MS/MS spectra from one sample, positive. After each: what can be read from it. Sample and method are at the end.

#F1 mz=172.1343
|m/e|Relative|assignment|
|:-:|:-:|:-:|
|79.0527|367|C6H7+|
|80.0599|215||
|81.0681|999||
|82.0753|218||
|83.0488|119|C5H7O+|
|83.0863|387|C6H11+|
|84.0895|119||
|91.0542|546|C7H7+|
|92.0564|245||
|93.0685|122|C7H9+|
|94.0765|172||
|95.0843|420|C7H11+|
|97.0076|136||
|99.0810|116|C6H11O+|
|105.0438|155||
|106.0435|109||
|107.0845|205|C8H11+|
|109.1019|867|C8H13+|
|111.0792|112|C7H11O+|
|113.0992|106||
|117.9810|86||
|119.0832|139||
|120.0587|119||
|126.9715|89||
|130.1153|116||
|141.0704|132||
|154.1230|122|C9H16NO+|
|155.1060|205|C9H15O2+|
-> Ion C9H18NO2+, likely [M+NH4]+ of C9H14O2; structure open. This scan alone may not settle the call. RT = 4.4 min

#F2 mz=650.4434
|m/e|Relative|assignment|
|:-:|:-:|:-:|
|83.0472|10||
|85.1013|14||
|86.0970|268|C5H12N+|
|87.0984|19||
|95.0832|29||
|98.9839|31||
|104.1061|26||
|119.0871|10||
|125.0000|225|C2H6O4P+|
|127.0888|12||
|131.0867|13||
|143.0153|12||
|154.1227|20||
|184.0745|999||
|185.0789|29||
|201.1223|11||
|320.2585|11||
|648.3860|11||
|650.4464|19|precursor|
-> Tentatively the lipid PC 25:1;O (C33H65NO9P, [M]+). RT = 4.5 min

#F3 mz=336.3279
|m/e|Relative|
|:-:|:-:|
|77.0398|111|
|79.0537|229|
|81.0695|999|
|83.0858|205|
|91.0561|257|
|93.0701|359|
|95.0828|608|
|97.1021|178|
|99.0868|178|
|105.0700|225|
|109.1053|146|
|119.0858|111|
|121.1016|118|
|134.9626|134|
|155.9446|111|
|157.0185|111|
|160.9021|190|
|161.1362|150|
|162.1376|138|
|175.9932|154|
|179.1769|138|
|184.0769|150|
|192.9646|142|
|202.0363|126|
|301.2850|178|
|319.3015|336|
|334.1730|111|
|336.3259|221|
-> Precursor loses NH3 to 319.3015. By mass alone: 97.1021 C7H13+, 83.0858 C6H11+. No formula scored well. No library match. RT = 4.6 min

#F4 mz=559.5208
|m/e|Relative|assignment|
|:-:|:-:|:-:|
|79.0549|77|C6H7+|
|81.0703|999|C6H9+|
|83.0852|392|C6H11+|
|86.0644|77||
|86.0953|81|C5H12N+|
|91.0544|110|C7H7+|
|93.0684|248|C7H9+|
|95.0866|719|C7H11+|
|97.1012|182|C7H13+|
|98.9835|103||
|107.0850|80|C8H11+|
|109.1026|438|C8H13+|
|119.0836|80|C4H11N2O2+|
|121.1020|101|C9H13+|
|126.0898|82|C7H12NO+|
|133.0969|77|C5H13N2O2+|
|135.1160|111|C10H15+|
|137.1308|111||
|154.1192|71||
|193.1593|69|C13H21O+|
|210.1895|84||
|216.9970|68||
|238.2505|92||
|245.2266|154|C18H29+|
|263.2342|303||
|264.2352|110||
|280.2632|489|C18H34NO+|
|557.4585|69||
-> Tentatively the lipid FA 18:2 amide (C18H33NO, [2M+H]+). Another ion of the same compound would help confirm this. RT = 4.6 min

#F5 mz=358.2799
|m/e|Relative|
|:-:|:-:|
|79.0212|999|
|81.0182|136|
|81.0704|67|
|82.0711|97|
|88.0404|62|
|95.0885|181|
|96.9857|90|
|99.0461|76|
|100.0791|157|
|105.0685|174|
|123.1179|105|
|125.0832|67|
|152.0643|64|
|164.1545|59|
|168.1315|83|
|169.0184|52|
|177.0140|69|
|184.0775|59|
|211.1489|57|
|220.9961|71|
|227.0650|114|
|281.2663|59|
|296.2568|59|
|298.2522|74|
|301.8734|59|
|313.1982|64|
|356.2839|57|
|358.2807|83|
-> By mass alone: 123.1179 C9H15+, 99.0461 C5H7O2+, 88.0404 C3H6NO2+. No formula scored well. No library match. RT = 4.7 min

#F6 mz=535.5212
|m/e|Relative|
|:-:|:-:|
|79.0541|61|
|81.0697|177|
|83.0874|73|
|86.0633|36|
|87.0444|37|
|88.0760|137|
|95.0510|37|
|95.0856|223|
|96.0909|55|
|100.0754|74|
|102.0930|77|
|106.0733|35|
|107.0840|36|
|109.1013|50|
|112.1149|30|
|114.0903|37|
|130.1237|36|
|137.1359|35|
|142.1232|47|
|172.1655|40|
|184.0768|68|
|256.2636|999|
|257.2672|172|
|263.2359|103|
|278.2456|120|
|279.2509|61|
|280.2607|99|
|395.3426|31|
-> Formula candidates: C34H67N2O2+ 0.71. If C34H67N2O2+: fragments: 280.2607 C18H34NO+, 278.2456 C18H32NO+, 263.2359 C18H31O+, 256.2636 C16H34NO+, 142.1232 C8H16NO+, 109.1013 C8H13+, 102.0930 C5H12NO+, 100.0754 C5H10NO+, 95.0856 C7H11+, 88.0760 C4H10NO+, 83.0874 C6H11+, 81.0697 C6H9+, 79.0541 C6H7+. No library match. RT = 4.7 min

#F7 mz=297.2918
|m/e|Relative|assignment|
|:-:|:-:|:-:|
|81.0702|15||
|83.0492|20||
|83.0852|12||
|84.0820|11||
|85.0660|11||
|88.0777|104|C4H10NO+|
|95.0802|15||
|97.0639|12||
|100.0745|13||
|102.0918|29||
|109.0982|15||
|111.0791|12||
|116.1063|36||
|119.0865|11||
|132.9944|12||
|158.1537|21||
|163.8554|11||
|172.1761|14||
|190.0198|15||
|232.1057|12||
|246.9022|15||
|256.2645|999|C16H34NO+|
|257.2163|12||
|257.2691|143||
|258.2713|31||
|259.2708|12||
|260.1533|11||
|279.2308|11||
-> Best ion formula, uncertain: C18H37N2O+. RT = 4.7 min

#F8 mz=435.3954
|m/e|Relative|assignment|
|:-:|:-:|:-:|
|81.0697|66|C6H9+|
|83.0817|62||
|86.0967|77|C5H12N+|
|105.0508|77||
|107.0829|58|C3H11N2O2+|
|109.1020|109|C8H13+|
|111.0754|62||
|112.9966|79||
|119.0887|72||
|130.9986|67||
|138.0964|58||
|142.9983|67||
|144.9983|75||
|153.9914|58||
|154.1229|999|C9H16NO+|
|155.0077|56||
|155.1301|75||
|167.0100|58||
|171.1511|469|C9H19N2O+|
|183.0483|62||
|201.0285|60||
|239.1481|62||
|256.1141|73||
|258.0091|64||
|329.1497|93||
|379.1821|73||
|387.3272|60||
|435.3998|282|precursor|
-> Best ion formula, uncertain: C27H51N2O2+. RT = 5.0 min

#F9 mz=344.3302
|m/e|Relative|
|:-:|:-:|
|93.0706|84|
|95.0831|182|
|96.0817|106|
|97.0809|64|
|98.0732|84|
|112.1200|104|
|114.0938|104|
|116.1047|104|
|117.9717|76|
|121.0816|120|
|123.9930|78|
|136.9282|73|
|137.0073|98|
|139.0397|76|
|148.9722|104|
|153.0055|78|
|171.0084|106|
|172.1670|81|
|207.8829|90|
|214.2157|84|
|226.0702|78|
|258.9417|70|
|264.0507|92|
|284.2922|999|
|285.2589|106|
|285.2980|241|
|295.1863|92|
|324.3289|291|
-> Precursor loses C3H9N to 285.2589. By mass alone: 96.0817 C6H10N+, 93.0706 C7H9+. No formula scored well. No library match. RT = 5.2 min

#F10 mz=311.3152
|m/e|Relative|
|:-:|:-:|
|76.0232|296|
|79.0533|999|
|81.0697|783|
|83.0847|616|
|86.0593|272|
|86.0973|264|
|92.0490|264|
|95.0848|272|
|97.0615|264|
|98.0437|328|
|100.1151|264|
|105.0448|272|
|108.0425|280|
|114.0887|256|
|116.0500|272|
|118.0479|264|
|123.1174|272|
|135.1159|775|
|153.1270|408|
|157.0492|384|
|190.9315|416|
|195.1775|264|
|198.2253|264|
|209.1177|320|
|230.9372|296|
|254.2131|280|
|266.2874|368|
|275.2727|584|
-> By mass alone: 86.0973 C5H12N+, 86.0593 C4H8NO+, 83.0847 C6H11+. No formula scored well. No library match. RT = 5.3 min

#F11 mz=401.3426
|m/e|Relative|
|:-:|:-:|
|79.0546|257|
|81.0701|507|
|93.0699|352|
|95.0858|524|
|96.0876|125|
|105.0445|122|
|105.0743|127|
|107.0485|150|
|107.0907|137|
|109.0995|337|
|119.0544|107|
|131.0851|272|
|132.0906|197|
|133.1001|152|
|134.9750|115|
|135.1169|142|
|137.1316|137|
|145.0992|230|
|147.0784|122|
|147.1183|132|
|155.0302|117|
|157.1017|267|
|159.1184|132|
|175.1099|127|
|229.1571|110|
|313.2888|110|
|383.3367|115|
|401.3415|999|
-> No formula scored well. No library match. RT = 5.4 min

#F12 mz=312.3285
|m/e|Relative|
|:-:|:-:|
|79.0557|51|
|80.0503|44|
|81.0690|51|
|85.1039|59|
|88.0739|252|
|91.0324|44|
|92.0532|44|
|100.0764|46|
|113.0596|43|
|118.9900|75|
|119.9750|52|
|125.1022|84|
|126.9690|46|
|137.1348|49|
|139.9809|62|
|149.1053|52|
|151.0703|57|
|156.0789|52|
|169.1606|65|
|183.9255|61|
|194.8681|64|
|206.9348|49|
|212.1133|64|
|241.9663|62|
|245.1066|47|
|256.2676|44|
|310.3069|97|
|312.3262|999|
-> Best ion formula, uncertain: C20H42NO+. This scan alone may not settle the call. RT = 5.5 min

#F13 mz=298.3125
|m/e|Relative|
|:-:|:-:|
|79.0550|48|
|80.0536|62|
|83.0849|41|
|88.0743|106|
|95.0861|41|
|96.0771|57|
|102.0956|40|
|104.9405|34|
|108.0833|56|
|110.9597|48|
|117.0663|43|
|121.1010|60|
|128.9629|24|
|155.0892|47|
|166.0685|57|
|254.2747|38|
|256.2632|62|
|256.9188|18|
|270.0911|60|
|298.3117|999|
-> Best ion formula, uncertain: C19H40NO+. This scan alone may not settle the call. RT = 5.6 min

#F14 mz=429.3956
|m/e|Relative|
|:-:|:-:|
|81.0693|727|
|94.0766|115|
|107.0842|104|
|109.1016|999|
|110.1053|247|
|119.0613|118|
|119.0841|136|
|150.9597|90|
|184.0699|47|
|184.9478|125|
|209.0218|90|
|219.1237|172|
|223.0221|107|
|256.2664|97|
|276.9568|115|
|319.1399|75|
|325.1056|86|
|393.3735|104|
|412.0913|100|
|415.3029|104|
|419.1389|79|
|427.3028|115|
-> Precursor loses 2 H2O to 393.3735. Formula candidates: C26H53O4+ 0.53. The first would be C26H52O4 as [M+H]+. If C26H53O4+: main product ions: 393.3735 C26H49O2+, 119.0841 C9H11+, 109.1016 C8H13+, 107.0842 C8H11+, 81.0693 C6H9+. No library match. RT = 5.7 min

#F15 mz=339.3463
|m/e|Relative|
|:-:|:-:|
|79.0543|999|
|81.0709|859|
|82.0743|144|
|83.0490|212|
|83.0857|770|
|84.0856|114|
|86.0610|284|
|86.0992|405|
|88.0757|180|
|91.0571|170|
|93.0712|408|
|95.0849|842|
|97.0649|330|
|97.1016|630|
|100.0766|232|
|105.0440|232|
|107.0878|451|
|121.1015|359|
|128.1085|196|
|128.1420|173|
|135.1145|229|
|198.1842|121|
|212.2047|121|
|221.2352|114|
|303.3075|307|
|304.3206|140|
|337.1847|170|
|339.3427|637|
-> By mass alone: 128.1420 C8H18N+, 97.1016 C7H13+, 93.0712 C7H9+, 88.0757 C4H10NO+, 86.0610 C4H8NO+, 83.0857 C6H11+, 81.0709 C6H9+. No formula scored well. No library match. RT = 5.7 min

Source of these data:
Organism or sample type: Mus musculus
MS platform: maXis
Sample metadata: material: footpad tissue
Title: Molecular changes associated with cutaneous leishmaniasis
